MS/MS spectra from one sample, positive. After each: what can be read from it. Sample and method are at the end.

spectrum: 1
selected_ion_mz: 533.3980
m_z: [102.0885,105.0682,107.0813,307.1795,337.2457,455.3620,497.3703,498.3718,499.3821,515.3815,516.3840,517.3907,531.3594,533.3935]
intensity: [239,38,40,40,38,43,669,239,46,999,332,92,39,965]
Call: C31H53N2O5+; most likely C31H52N2O5 as [M+H]+. No structure assigned. Class: Steroids and steroid derivatives. RT 1074 s.
Annotated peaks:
  455.3620 = C29H47N2O2+
  497.3703 = C31H49N2O3+
  515.3815 = C31H51N2O4+
  533.3935 = C31H53N2O5+ (precursor)
Structure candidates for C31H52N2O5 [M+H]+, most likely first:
  CC(=O)NCCCCCNC(=O)CCC(C)C1CCC2C3C(=O)CC4CC(O)CCC4(C)C3CC(O)C12C (in silico) 19%
  other 81%

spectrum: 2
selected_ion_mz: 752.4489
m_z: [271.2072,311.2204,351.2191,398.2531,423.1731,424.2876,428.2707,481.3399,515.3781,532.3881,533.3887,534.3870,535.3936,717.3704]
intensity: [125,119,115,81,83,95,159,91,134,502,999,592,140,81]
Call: Ranked ion formulas (unconfirmed): C40H67NO10P+ (score 0.09, explains 93%). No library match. RT 1082 s.

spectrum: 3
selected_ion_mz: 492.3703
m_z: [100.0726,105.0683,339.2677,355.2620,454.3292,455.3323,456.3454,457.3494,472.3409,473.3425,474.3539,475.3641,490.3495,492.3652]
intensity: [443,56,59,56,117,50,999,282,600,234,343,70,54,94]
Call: C29H50NO5+; most likely C29H49NO5 as [M+H]+. No structure assigned. Class: Steroids and steroid derivatives. RT 1087 s.
Annotated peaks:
  105.0683 = C8H9+
  456.3454 = C29H46NO3+
  474.3539 = C29H48NO4+
  492.3652 = C29H50NO5+ (precursor)
Structure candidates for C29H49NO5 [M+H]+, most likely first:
  CC(CCC(=O)NCCCCC(=O)O)C1CCC2C3CC(O)C4CC(O)CCC4(C)C3CCC12C (in silico) 6%
  Val-UDCA, CC(C)C(NC(=O)CCC(C)C1CCC2C3C(O)CC4CC(O)CCC4(C)C3CCC12C)C(=O)O 4%
  other 90%

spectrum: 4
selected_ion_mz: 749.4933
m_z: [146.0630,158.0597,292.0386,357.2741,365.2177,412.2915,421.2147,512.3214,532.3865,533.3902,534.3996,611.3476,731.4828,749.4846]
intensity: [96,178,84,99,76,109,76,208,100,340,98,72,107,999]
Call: Ranked ion formulas (unconfirmed): C48H65N2O5+ (score 0.14, explains 87%); C41H69N2O10+ (score 0.12, explains 87%). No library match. RT 1091 s.

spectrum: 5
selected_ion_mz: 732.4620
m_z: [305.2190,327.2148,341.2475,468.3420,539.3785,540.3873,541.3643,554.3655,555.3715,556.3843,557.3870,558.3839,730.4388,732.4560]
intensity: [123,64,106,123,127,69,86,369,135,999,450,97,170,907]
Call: Ranked ion formulas (unconfirmed): C41H67NO8P+ (score 0.29, explains 100%). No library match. RT 1132 s.

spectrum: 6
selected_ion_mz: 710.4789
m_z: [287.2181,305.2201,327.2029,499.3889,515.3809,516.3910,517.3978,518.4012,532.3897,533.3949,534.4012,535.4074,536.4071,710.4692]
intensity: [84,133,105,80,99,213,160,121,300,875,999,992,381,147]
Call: Ranked ion formulas (unconfirmed): C39H69NO8P+ (score 0.28, explains 97%). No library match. RT 1133 s.

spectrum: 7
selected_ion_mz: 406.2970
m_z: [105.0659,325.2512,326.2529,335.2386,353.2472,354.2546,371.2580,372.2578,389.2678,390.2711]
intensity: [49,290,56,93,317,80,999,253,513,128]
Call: [M+NH4]+ of C24H36O4; best candidate, uncertain: 3,12-Diketocholanic acid, CC(CCC(=O)O)C1CCC2C3CCC4CC(=O)CCC4(C)C3CC(=O)C12C. Class: Steroids and steroid derivatives. RT 1144 s.
Annotated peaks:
  325.2512 = C23H33O+
  335.2386 = C24H31O+
  353.2472 = C24H33O2+
  371.2580 = C24H35O3+
  389.2678 = C24H37O4+
Structure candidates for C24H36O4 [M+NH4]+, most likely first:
  3,12-Diketocholanic acid, CC(CCC(=O)O)C1CCC2C3CCC4CC(=O)CCC4(C)C3CC(=O)C12C 60%
  3,7-Diketocholanic acid, CC(CCC(=O)O)C1CCC2C3C(=O)CC4CC(=O)CCC4(C)C3CCC12C 7%
  7,12-Dioxo-5beta-cholan-24-oic acid, CC(CCC(=O)O)C1CCC2C3C(=O)CC4CCCCC4(C)C3CC(=O)C12C 3%
  other 30%

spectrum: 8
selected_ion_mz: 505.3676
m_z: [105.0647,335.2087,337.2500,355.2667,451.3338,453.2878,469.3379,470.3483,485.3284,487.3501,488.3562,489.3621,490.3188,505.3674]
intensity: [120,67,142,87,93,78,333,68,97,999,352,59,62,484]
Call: Best ion formula, uncertain: C29H49N2O5+. RT 1157 s.
Annotated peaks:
  105.0647 = C3H9N2O2+
  337.2500 = C19H33N2O3+
  451.3338 = C29H43N2O2+
  469.3379 = C29H45N2O3+
  487.3501 = C29H47N2O4+

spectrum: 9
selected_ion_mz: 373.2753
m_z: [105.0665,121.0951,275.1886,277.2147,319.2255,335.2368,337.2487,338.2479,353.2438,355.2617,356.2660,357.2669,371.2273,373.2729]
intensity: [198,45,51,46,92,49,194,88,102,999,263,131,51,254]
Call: C24H37O3+; most likely C24H36O3 as [M+H]+. No structure assigned. RT 1162 s.
Annotated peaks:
  277.2147 = C18H29O2+
  319.2255 = C20H31O3+
  337.2487 = C24H33O+
  355.2617 = C24H35O2+
  373.2729 = C24H37O3+ (precursor)

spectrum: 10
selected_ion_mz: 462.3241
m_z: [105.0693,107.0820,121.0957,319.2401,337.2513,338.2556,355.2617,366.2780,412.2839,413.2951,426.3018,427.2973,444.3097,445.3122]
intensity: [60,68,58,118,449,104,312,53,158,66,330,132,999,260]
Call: C27H44NO5+; most likely C27H43NO5 as [M+H]+. No structure assigned. Class: Steroids and steroid derivatives. RT 1180 s.
Annotated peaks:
  105.0693 = C8H9+
  319.2401 = C24H31+
  337.2513 = C24H33O+
  355.2617 = C24H35O2+
  366.2780 = C25H36NO+
  412.2839 = C26H38NO3+
  426.3018 = C27H40NO3+
  444.3097 = C27H42NO4+
Structure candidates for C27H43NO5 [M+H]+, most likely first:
  COC(=O)CNC(=O)CCC(C)C1CCC2C3C(O)CC4CC(=O)CCC4(C)C3CCC12C 34%
  COC(=O)CNC(=O)CCC(C)C1CCC2C3CCC4CC(=O)CCC4(C)C3CC(O)C12C (in silico) 3%
  other 63%

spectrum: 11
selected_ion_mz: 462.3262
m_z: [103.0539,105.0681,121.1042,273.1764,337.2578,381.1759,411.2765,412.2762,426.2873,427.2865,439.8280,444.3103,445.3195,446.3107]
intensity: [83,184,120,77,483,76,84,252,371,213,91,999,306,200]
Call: Best ion formula, uncertain: C27H44NO5+. RT 1185 s.
Annotated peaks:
  103.0539 = C8H7+
  105.0681 = C8H9+
  427.2865 = C27H39O4+
  444.3103 = C27H42NO4+

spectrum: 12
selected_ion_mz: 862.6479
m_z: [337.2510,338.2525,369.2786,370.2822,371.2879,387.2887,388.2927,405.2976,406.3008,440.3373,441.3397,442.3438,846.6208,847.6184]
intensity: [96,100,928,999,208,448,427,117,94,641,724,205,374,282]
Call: Best ion formula, uncertain: C50H88NO10+. Another ion of the same compound would help confirm this. RT 1222 s.
Annotated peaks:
  337.2510 = C24H33O+
  338.2525 = C16H36NO6+
  369.2786 = C25H37O2+
  387.2887 = C25H39O3+
  405.2976 = C25H41O4+
  440.3373 = C25H46NO5+

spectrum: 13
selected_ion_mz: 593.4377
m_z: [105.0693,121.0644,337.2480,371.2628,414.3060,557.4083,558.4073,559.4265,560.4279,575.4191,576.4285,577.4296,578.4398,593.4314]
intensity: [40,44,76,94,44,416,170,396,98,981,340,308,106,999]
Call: Losses from the precursor: H2O to 575.4191, 2 H2O to 557.4083. No formula scored well. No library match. RT 1264 s.

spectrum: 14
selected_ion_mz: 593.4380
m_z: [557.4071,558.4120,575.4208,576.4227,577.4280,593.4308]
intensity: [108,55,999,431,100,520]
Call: Losses from the precursor: H2O to 575.4208, 2 H2O to 557.4071. No formula scored well. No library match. RT 1276 s.

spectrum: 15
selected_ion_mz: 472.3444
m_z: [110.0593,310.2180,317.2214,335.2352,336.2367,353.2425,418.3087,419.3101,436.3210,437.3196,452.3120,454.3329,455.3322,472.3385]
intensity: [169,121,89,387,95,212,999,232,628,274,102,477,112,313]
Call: Losses from the precursor: H2O to 454.3329, 2 H2O to 436.3210, 3 H2O to 418.3087. No formula scored well. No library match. RT 1285 s.

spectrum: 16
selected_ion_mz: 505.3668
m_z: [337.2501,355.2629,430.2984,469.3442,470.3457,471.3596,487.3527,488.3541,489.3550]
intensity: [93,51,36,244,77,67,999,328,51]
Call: C29H49N2O5+; most likely C29H48N2O5 as [M+H]+. No structure assigned. Class: Steroids and steroid derivatives. RT 1288 s.
Annotated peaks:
  337.2501 = C19H33N2O3+
  355.2629 = C24H35O2+
  469.3442 = C29H45N2O3+
  487.3527 = C29H47N2O4+

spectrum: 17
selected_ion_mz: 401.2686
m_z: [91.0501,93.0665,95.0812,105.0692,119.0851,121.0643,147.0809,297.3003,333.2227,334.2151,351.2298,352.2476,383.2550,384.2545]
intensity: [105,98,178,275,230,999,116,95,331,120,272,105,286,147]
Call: Best ion formula, uncertain: C25H37O4+. RT 1294 s.
Annotated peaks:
  105.0692 = C8H9+
  119.0851 = C9H11+
  121.0643 = C8H9O+
  147.0809 = C10H11O+
  333.2227 = C24H29O+
  351.2298 = C24H31O2+
  383.2550 = C25H35O3+

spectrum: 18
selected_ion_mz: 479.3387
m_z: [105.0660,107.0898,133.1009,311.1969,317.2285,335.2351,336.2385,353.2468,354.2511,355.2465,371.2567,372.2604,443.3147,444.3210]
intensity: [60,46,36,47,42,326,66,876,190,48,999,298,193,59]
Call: C28H47O6+; most likely C28H46O6 as [M+H]+. No structure assigned. Much of the strong signal is not assigned to this ion. RT 1313 s.

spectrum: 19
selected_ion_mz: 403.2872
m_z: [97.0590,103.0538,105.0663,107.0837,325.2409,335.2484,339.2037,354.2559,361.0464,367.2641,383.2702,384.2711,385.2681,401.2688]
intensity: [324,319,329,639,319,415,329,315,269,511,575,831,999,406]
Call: Best ion formula, uncertain: C25H39O4+. RT 1319 s.

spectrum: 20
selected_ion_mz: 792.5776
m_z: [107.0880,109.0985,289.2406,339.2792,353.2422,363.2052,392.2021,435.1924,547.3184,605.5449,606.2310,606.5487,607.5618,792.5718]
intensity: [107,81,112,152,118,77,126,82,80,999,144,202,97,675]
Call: Best ion formula, uncertain: C42H83NO10P+. RT 1351 s.
Annotated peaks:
  607.5618 = C39H75O4+
  792.5718 = C42H83NO10P+ (precursor)

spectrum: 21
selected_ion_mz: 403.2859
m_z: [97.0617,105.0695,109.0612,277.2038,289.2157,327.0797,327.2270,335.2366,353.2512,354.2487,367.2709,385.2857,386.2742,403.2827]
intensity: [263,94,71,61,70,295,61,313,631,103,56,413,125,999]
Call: Best ion formula, uncertain: C25H39O4+. This scan alone may not settle the call. Much of the strong signal is not assigned to this ion. RT 1352 s.

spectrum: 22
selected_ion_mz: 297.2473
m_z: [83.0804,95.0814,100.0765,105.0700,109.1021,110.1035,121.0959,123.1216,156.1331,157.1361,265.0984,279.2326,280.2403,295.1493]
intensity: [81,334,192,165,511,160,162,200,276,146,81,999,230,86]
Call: C18H33O3+; most likely C18H32O3 as [M+H]+. No structure assigned. This scan alone may not settle the call. RT 1362 s.
Annotated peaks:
  105.0700 = C8H9+
  109.1021 = C8H13+
  279.2326 = C18H31O2+

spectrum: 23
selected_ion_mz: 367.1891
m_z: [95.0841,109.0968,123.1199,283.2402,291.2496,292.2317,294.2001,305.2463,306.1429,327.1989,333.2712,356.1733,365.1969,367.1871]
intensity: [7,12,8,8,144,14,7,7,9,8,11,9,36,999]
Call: Best ion formula, uncertain: C16H32O7P+. This spectrum alone may not be enough to confirm it. RT 1411 s.

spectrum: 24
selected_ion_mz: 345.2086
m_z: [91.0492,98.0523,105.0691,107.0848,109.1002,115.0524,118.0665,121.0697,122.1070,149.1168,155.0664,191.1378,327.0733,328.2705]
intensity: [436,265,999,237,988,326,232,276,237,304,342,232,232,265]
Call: Best ion formula, uncertain: C21H29O4+. RT 1413 s.

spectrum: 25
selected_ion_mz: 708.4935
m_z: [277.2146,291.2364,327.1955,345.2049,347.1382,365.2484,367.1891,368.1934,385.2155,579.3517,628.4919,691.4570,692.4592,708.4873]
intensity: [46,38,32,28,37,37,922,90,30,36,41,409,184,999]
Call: Best ion formula, uncertain: C36H70NO12+. This spectrum alone may not be enough to confirm it. RT 1414 s.
Annotated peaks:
  277.2146 = C18H29O2+
  367.1891 = C23H27O4+
  691.4570 = C36H67O12+
  708.4873 = C36H70NO12+ (precursor)
Structure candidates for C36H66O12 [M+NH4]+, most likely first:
  Octoxynol-11, CC(C)(C)CC(C)(C)c1ccc(OCCOCCOCCOCCOCCOCCOCCOCCOCCOCCOCCO)cc1 20%
  CCCCCCCCc1ccc(OCCOCCOCCOCCOCCOCCOCCOCCOCCOCCOCCO)cc1 9%
  other 71%

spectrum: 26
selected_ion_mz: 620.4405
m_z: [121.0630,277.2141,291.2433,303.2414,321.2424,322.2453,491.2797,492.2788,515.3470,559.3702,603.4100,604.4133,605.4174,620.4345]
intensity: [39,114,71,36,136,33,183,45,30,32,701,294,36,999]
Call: [M+NH4]+ of C32H58O10; best candidate, uncertain: Igepal CA, CC(C)(C)CC(C)(C)c1ccc(OCCOCCOCCOCCOCCOCCOCCOCCOCCO)cc1. RT 1421 s.
Annotated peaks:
  121.0630 = C8H9O+
  277.2141 = C18H29O2+
  321.2424 = C20H33O3+
  491.2797 = C24H43O10+
  492.2788 = C23H42NO10+
  603.4100 = C32H59O10+
  620.4345 = C32H62NO10+ (precursor)
Structure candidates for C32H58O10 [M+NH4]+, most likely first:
  Igepal CA, CC(C)(C)CC(C)(C)c1ccc(OCCOCCOCCOCCOCCOCCOCCOCCOCCO)cc1 50%
  other 50%

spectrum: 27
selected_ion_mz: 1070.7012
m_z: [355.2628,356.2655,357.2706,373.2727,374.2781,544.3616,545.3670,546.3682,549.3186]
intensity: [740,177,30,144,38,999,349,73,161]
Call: Best ion formula, uncertain: C64H96NO12+. Another ion of the same compound would help confirm this. Much of the strong signal is not assigned to this ion. RT 1425 s.

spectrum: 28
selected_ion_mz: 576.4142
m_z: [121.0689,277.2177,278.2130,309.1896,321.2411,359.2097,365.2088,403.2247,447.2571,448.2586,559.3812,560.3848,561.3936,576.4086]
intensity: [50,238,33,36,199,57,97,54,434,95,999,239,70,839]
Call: [M+NH4]+ of C30H54O9; best candidate, uncertain: Anapoe-X-114, CC(C)(C)CC(C)(C)c1ccc(OCCOCCOCCOCCOCCOCCOCCOCCO)cc1. RT 1429 s.
Annotated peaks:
  277.2177 = C18H29O2+
  447.2571 = C22H39O9+
  559.3812 = C30H55O9+
  576.4086 = C30H58NO9+ (precursor)
Structure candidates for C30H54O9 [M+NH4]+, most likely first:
  Anapoe-X-114, CC(C)(C)CC(C)(C)c1ccc(OCCOCCOCCOCCOCCOCCOCCOCCO)cc1 61%
  other 39%

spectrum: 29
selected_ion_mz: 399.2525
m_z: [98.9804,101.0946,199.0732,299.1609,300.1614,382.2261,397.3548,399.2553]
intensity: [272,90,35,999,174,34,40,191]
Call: Likely Tri(butoxyethyl)phosphate, CCCCOCCOP(=O)(OCCOCCCC)OCCOCCCC or a close isomer (C18H39O7P, [M+H]+). Class: Organic phosphoric acids and derivatives. RT 1455 s.
Annotated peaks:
  101.0946 = C6H13O+
  299.1609 = C12H28O6P+
Structure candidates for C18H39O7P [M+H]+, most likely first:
  Tri(butoxyethyl)phosphate, CCCCOCCOP(=O)(OCCOCCCC)OCCOCCCC 50%
  tris[1-(2-methylpropoxy)ethyl] phosphate, CC(C)COC(C)OP(=O)(OC(C)OCC(C)C)OC(C)OCC(C)C 12%
  other 38%

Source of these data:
Organism: Streptomyces
Mass spectrometer: micrOTOF-Q II
Preparation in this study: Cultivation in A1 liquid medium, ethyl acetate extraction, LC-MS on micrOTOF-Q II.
Extract: ethyl acetate
Material: bacterial culture extract
Method: micrOTOF-Q II
Medium: A1 liquid medium
Strain: BRB-033
Project: Marine Bacteria from Sao / Brazil
